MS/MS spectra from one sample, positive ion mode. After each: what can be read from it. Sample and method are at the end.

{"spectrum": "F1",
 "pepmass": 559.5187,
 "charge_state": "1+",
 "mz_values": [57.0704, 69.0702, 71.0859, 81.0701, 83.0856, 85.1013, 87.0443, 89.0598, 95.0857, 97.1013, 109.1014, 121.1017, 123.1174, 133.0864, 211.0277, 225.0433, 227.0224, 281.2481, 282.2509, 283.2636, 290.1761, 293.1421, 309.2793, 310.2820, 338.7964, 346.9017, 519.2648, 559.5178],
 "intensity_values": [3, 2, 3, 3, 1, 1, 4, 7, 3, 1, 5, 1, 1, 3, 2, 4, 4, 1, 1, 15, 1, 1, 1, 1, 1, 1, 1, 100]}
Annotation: [M+Na]+ of C34H68N2O2; a weak lead is N-[2-(hexadecanoylamino)ethyl]hexadecanamide, CCCCCCCCCCCCCCCC(=O)NCCNC(=O)CCCCCCCCCCCCCCC or something close to it. Class: Fatty Acyls. Another ion of the same compound would help confirm this. (p = 0.56). RT = 445 s

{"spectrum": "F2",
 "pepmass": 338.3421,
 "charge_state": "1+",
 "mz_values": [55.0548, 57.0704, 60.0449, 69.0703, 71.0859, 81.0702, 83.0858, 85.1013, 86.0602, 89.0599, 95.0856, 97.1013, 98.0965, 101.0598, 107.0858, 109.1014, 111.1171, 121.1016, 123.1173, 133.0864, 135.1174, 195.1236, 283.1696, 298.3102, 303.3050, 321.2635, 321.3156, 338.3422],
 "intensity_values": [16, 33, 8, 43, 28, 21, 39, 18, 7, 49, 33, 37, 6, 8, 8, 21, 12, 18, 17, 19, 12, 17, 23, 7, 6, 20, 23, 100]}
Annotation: Losses from the precursor: NH3 to 321.3156, H2O + NH3 to 303.3050. C22H44NO+; most likely C22H43NO as [M+H]+. No structure assigned. (p = 0.85). RT = 447 s

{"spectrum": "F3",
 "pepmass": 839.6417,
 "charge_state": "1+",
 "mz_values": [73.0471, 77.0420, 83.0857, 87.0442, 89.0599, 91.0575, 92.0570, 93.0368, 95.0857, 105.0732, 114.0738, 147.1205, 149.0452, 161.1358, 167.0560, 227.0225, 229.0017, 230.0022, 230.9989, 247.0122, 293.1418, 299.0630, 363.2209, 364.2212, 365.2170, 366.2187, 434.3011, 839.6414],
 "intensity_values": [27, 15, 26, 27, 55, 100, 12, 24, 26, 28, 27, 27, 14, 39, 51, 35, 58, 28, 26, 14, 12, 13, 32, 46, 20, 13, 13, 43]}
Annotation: By mass alone: 95.0857 C7H11+, 89.0599 C4H9O2+, 87.0442 C4H7O2+, 83.0857 C6H11+. Possible markers: 89.0599 (polyethylene glycol unit). Formula: undetermined. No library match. RT = 448 s

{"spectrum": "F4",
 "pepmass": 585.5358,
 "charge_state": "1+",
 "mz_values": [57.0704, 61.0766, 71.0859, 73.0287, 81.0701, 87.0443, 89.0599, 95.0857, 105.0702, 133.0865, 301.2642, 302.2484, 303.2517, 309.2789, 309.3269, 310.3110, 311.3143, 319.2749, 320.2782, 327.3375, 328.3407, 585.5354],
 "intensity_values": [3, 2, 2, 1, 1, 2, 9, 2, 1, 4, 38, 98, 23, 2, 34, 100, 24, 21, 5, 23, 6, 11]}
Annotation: C38H69N2O2+; most likely C38H68N2O2 as [M+H]+. No structure assigned. (p = 0.87). RT = 450 s

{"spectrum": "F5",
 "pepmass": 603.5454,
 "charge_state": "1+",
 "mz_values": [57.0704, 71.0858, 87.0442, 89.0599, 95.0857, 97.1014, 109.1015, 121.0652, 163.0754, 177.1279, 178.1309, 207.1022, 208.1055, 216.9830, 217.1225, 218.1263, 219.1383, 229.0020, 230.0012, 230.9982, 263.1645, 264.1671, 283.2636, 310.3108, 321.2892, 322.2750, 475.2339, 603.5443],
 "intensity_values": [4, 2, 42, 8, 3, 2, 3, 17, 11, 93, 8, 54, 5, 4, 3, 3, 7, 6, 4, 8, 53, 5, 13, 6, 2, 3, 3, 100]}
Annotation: By mass alone: 121.0652 C8H9O+, 89.0599 C4H9O2+, 87.0442 C4H7O2+. Tentative formulas, best first: C38H71N2O3+ 0.22. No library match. RT = 453 s

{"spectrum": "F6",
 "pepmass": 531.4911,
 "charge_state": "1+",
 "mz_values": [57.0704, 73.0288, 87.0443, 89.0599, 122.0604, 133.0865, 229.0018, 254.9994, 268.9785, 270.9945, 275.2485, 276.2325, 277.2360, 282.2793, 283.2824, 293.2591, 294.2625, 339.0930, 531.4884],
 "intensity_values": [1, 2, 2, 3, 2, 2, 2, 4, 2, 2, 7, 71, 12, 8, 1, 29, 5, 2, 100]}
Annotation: Tentative formulas, best first: C34H63N2O2+ 0.46. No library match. RT = 456 s

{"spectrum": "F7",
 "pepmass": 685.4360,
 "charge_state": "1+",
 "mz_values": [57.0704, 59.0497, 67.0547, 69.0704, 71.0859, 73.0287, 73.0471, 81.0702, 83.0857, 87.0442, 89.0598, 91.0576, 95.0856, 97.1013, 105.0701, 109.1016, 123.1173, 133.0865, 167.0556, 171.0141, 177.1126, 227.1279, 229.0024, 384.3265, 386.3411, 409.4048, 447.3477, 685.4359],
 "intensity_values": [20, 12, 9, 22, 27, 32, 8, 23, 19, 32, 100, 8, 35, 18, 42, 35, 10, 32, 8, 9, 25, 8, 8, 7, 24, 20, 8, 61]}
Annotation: Ion formula C42H63NaO4P+; adduct and structure open. Another ion of the same compound would help confirm this. RT = 457 s

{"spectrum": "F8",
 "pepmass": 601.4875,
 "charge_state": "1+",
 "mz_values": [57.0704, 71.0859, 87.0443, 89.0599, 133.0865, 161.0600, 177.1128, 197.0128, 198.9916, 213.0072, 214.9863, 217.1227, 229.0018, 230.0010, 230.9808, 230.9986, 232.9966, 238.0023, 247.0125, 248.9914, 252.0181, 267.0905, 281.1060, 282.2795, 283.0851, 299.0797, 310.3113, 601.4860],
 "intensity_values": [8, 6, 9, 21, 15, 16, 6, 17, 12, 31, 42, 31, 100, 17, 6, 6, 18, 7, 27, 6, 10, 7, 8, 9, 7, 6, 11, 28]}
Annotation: By mass alone: 133.0865 C6H13O3+, 89.0599 C4H9O2+, 87.0443 C4H7O2+, 71.0859 C5H11+, 57.0704 C4H9+. Possible markers: 133.0865 (polyethylene glycol unit), 89.0599 (polyethylene glycol unit). Formula: undetermined. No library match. RT = 458 s

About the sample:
Mass spectrometer: Q-Exactive
Run type: blank
Title: assorted dataset
